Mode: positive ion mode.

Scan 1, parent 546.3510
487.2788	12	C23H45NaO7P+
341.3048	52	C21H41O3+
146.9817	100	C2H5NaO4P+
86.0964	25	C5H12N+
71.0857	4	C5H11+
Annotation?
C26H54NNaO7P+; most likely C26H54NO7P as [M+Na]+. No structure assigned. Likely class: Glycerophospholipids. Confidence 0.99. tR 7.7 min.

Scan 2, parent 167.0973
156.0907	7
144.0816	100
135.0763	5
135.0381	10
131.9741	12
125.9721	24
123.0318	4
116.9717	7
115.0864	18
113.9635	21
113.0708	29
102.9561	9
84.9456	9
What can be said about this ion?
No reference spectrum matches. No formula scored well. tR 12.0 min.

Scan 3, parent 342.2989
323.2736	40
264.2688	100	C18H34N+
229.0674	7
207.2041	6
205.1602	6
141.0885	11
121.1012	6	C9H13+
121.0874	6
113.0710	22
106.1079	7
95.0855	8	C7H11+
80.9478	11
Annotation?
Probably Cer 20:1;O2, C20H39NO3, as [M+H]+. Confidence 0.73. tR 7.7 min.

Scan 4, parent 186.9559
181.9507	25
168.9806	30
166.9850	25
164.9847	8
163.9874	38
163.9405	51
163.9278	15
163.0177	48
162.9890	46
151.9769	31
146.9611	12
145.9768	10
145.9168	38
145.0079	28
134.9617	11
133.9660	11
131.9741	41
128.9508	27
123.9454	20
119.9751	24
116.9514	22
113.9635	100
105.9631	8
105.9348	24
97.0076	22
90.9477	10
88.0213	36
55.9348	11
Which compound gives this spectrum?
Likely inorganic or metal-containing ion. Confidence 0.80. tR 15.0 min.

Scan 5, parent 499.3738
499.3766	100	C30H52NaO4+ precursor
432.4298	1
364.8226	1
331.2608	30	C20H36NaO2+
321.2390	2	C18H34NaO3+
274.2426	1
273.0226	1
191.1041	12	C10H16NaO2+
172.1195	1
133.0863	5
90.9768	1
89.0598	8
71.0855	2	C5H11+
What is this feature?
Ion formula probably C30H52NaO4+. Confidence 0.83. tR 7.7 min.

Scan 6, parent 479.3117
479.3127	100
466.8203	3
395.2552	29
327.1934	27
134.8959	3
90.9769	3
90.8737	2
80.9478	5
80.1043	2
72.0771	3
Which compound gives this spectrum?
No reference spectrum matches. Formula candidates: C24H48O7P+ 0.31. tR 8.2 min.

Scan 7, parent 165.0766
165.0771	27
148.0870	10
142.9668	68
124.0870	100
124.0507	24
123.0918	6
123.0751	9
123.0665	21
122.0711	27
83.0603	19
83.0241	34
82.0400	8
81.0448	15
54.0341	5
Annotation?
Ion formula probably C7H9N4O+. tR 10.0 min.

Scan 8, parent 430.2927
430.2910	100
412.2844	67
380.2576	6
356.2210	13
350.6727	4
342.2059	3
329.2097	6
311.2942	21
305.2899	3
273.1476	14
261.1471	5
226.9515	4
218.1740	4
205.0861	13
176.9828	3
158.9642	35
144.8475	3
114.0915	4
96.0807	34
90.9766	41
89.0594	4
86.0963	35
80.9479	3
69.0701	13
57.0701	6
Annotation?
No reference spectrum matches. No formula scored well. Precursor loses H2O to 412.2844. Fragments with one fitting formula: 114.0915 C6H12NO+, 96.0807 C6H10N+, 89.0594 C4H9O2+, 86.0963 C5H12N+, 69.0701 C5H9+, 57.0701 C4H9+. tR 7.9 min.

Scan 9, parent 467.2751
385.1798	7
335.1884	5
258.8113	5
237.0392	9
194.9935	6
173.0211	9	C3H10O6P+
155.0104	100	C3H8O5P+
98.9844	41	H4O4P+
95.0856	6	C7H11+
89.0599	7	C4H9O2+
81.0699	6	C6H9+
What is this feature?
C22H44O8P+; most likely C22H43O8P as [M+H]+. No structure assigned. Likely class: Glycerophospholipids. Confidence 0.90. tR 7.7 min.

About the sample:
Organism: Canis lupus
MS platform: Q Exactive
Sample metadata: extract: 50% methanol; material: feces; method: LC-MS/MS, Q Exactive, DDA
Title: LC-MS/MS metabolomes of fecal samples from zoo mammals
